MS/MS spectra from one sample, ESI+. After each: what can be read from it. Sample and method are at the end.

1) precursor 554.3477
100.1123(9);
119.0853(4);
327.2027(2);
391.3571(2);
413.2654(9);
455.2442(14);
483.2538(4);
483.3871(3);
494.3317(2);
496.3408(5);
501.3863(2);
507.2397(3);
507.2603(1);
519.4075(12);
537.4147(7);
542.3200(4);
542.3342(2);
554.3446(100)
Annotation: Fragments with one fitting formula: 119.0853 C9H11+, 100.1123 C6H14N+. No formula scored well. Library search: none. Observed at 76 s.

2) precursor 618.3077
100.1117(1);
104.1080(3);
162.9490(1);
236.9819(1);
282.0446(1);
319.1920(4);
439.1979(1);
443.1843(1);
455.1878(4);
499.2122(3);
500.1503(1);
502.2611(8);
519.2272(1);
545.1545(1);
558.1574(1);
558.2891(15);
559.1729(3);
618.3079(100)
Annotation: Losses from the precursor: C2H4O2 to 558.2891. Fragments with one fitting formula: 100.1117 C6H14N+. No formula scored well. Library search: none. Observed at 78 s.

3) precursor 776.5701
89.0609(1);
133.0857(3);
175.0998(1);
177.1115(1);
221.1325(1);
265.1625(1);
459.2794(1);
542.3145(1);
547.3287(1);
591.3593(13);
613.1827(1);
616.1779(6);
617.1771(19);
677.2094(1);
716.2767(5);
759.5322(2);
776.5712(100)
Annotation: Best ion formula, uncertain: C38H82NO14+. The call may need more than this one scan. Observed at 80 s.

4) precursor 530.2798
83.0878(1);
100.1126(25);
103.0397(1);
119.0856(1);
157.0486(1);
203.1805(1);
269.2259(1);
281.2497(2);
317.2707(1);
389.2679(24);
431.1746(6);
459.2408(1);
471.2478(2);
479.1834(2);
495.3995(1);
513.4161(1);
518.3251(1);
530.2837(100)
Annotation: Fragments with one fitting formula: 103.0397 C4H7O3+, 100.1126 C6H14N+. No formula scored well. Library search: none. Observed at 81 s.

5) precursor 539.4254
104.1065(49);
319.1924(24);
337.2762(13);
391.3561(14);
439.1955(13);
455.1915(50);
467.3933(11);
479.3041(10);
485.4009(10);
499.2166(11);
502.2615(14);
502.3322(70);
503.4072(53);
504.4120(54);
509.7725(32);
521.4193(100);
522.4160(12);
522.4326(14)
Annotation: Best ion formula, uncertain: C32H59O6+. Observed at 81 s.

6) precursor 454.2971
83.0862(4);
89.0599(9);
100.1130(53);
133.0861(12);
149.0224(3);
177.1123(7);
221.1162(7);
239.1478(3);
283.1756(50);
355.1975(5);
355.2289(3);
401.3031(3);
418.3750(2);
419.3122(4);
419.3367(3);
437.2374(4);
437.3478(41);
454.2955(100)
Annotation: Fragments with one fitting formula: 133.0861 C6H13O3+, 100.1130 C6H14N+, 89.0599 C4H9O2+, 83.0862 C6H11+. Commonly read as 133.0861 (polyethylene glycol unit), 89.0599 (polyethylene glycol unit), though other structures fit. No formula scored well. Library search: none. Observed at 83 s.

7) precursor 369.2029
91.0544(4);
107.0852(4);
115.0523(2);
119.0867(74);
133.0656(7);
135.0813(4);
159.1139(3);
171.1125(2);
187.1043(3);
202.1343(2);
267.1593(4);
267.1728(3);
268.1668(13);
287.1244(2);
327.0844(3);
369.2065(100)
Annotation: Best ion formula, uncertain: C23H29O4+. This scan alone may not settle the call. Observed at 86 s.

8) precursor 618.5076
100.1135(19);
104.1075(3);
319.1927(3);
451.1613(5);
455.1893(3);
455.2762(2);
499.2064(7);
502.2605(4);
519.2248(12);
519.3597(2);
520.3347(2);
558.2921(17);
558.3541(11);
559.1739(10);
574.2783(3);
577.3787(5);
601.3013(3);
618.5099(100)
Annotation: Best ion formula, uncertain: C38H68NO5+. Observed at 87 s.

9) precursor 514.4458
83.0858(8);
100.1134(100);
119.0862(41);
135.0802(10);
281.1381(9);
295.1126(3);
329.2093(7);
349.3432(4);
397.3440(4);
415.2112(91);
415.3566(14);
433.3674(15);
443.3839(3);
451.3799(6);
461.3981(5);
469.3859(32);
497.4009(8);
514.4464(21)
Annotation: Fragments with one fitting formula: 119.0862 C9H11+, 83.0858 C6H11+. No formula scored well. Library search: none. Observed at 89 s.

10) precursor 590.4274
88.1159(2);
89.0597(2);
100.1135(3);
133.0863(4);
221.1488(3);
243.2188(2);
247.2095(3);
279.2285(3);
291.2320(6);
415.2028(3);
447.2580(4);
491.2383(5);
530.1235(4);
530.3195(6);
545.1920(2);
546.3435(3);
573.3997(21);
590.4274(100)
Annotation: C31H60NO9+; most likely C31H56O9 as [M+NH4]+. No structure assigned. This scan alone may not settle the call. Observed at 90 s.
Ranked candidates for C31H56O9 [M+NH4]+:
25% CCCCCCCCCc1ccc(OCCOCCOCCOCCOCCOCCOCCOCCO)cc1
75% none of these
Assigned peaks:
291.2320 C19H31O2+
447.2580 C22H39O9+ (C9H21N lost)
573.3997 C31H57O9+ (NH3 lost)
590.4274 precursor

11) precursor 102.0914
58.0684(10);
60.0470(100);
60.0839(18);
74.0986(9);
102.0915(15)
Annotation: Best ion formula, uncertain: C5H12NO+. Observed at 91 s.

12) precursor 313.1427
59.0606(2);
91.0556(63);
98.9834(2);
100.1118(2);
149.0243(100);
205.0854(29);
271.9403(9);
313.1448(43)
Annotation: [M+H]+ of C19H20O4; a weak lead is Benzyl butyl phthalate, CCCCOC(=O)c1ccccc1C(=O)OCc1ccccc1 or something close to it. The call may need more than this one scan. Observed at 91 s.
Ranked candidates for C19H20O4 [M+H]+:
58% Benzyl butyl phthalate, CCCCOC(=O)c1ccccc1C(=O)OCc1ccccc1
42% none of these
Assigned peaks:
149.0243 C8H5O3+ (C11H16O lost)
205.0854 C12H13O3+ (C7H8O lost)
313.1448 precursor

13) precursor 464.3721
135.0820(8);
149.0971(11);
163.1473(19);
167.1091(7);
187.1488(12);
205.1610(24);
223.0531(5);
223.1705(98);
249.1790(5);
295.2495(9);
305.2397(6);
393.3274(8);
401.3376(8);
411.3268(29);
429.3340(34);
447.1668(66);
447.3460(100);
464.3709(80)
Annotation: Losses from the precursor: NH3 to 447.3460. Fragments with one fitting formula: 149.0971 C10H13O+. No formula scored well. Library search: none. Observed at 92 s.

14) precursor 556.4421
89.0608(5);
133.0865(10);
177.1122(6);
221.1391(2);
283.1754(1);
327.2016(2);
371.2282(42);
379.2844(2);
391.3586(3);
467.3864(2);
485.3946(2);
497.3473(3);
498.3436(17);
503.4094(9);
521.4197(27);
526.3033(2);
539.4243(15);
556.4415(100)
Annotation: [M+NH4]+ of C28H58O9; a weak lead is Octaethylene glycol monododecyl ether, CCCCCCCCCCCCOCCOCCOCCOCCOCCOCCOCCOCCO or something close to it. Observed at 92 s.

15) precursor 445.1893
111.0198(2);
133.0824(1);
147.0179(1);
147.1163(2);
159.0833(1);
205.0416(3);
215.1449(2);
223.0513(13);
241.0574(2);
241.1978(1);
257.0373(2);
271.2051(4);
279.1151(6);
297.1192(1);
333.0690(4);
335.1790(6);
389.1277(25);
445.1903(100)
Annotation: Losses from the precursor: C4H8 to 389.1277. Fragments with one fitting formula: 147.1163 C11H15+. Formula candidates: C22H29N4O4S+ 0.48. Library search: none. Observed at 96 s.

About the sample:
Organism: Homo sapiens
Run details: treatment: peak exercise; material: plasma; method: reversed-phase LC-MS, positive mode, QTOF; clinical group: healthy control
Dataset: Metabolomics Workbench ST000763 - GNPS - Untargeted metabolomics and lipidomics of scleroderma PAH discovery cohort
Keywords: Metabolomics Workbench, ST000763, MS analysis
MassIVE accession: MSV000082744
